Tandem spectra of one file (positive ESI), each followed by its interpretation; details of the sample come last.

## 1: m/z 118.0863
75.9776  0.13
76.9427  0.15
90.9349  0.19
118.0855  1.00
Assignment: Ion formula probably C5H12NO2+. RT 6.1 min.

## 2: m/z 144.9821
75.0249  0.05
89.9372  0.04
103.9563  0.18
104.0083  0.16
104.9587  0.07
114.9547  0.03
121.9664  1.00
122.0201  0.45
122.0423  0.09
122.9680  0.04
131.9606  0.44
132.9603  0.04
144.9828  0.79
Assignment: Reads as inorganic or metal-containing ion. Confidence 0.80. RT 6.0 min.

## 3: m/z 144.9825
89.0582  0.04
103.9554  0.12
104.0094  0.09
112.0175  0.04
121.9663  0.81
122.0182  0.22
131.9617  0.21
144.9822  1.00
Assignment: Reads as inorganic or metal-containing ion. Confidence 0.80. RT 6.0 min.

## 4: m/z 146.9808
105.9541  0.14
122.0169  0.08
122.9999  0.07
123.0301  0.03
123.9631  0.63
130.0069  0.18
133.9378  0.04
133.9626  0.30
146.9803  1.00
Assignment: Reads as inorganic or metal-containing ion. Confidence 0.80. RT 6.0 min.

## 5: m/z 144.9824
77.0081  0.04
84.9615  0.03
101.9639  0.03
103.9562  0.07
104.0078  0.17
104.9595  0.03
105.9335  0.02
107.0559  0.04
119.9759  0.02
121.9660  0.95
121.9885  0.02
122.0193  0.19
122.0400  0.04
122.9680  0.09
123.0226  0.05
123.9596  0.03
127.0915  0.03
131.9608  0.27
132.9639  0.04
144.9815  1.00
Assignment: Reads as iron adduct ion (FeC3H7NO2+). This scan alone may not settle the call. Confidence 0.94. RT 5.9 min.

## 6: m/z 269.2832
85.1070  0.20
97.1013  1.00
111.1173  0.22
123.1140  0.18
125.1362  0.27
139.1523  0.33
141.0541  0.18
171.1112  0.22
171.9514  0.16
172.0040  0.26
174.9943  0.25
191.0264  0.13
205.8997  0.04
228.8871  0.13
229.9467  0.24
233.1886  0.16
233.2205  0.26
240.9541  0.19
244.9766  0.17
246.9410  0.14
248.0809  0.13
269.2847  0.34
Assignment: Tentatively the lipid FOH 18:1 (C18H36O, [M+H]+). Much of the strong signal is not assigned to this ion. RT 6.1 min.

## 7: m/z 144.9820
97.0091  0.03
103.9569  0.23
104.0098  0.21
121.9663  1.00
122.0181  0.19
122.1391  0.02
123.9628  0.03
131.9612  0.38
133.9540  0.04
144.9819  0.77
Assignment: Reads as inorganic or metal-containing ion. Confidence 0.80. RT 6.0 min.

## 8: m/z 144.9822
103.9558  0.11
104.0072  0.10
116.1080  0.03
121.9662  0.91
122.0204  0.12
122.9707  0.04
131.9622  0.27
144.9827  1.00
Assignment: Reads as iron adduct ion (FeC3H7NO2+). This scan alone may not settle the call. Confidence 0.90. RT 6.0 min.

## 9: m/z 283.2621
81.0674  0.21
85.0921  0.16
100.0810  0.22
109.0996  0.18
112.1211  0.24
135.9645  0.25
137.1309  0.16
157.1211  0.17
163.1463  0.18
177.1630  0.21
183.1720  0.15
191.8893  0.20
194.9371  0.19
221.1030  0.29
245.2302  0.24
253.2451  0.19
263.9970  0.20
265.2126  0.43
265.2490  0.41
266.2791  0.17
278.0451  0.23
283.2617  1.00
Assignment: Ion formula probably C18H35O2+. This scan alone may not settle the call. Much of the strong signal is not assigned to this ion. RT 6.1 min.

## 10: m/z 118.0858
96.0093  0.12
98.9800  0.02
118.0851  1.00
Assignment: Ion formula probably C5H12NO2+. This scan alone may not settle the call. RT 6.1 min.

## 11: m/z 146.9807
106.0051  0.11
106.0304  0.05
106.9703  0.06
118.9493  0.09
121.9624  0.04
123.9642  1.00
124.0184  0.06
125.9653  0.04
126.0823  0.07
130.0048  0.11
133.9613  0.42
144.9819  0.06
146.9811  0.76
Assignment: Reads as inorganic or metal-containing ion. This scan alone may not settle the call. Confidence 0.78. RT 6.0 min.

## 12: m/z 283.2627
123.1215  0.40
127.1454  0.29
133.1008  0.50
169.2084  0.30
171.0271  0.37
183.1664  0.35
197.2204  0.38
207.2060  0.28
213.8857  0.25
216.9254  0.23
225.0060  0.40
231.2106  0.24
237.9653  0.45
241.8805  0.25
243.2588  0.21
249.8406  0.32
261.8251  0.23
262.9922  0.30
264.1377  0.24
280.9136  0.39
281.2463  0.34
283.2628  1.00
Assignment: Ion formula probably C18H35O2+. Much of the strong signal is not assigned to this ion. RT 6.1 min.

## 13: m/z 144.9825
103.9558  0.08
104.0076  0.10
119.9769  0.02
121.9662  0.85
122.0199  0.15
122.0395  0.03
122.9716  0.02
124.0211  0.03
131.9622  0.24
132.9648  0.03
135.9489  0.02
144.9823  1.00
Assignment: Reads as iron adduct ion (FeC3H7NO2+). This scan alone may not settle the call. Confidence 0.94. RT 6.1 min.

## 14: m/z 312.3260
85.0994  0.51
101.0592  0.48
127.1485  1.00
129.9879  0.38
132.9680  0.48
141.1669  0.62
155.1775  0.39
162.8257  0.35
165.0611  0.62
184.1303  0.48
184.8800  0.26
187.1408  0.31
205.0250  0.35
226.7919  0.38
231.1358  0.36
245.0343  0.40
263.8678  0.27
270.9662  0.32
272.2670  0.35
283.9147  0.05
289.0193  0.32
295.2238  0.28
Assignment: Ion formula probably C20H42NO+. Much of the strong signal is not assigned to this ion. RT 5.9 min.

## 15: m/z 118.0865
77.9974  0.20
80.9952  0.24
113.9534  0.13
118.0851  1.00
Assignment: Ion formula probably C5H12NO2+. RT 5.9 min.

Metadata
Mass spectrometer: maXis
This injection: run type: blank; method: C18 reverse phase, ESI positive, maXis
Dataset: Children Saliva
Repository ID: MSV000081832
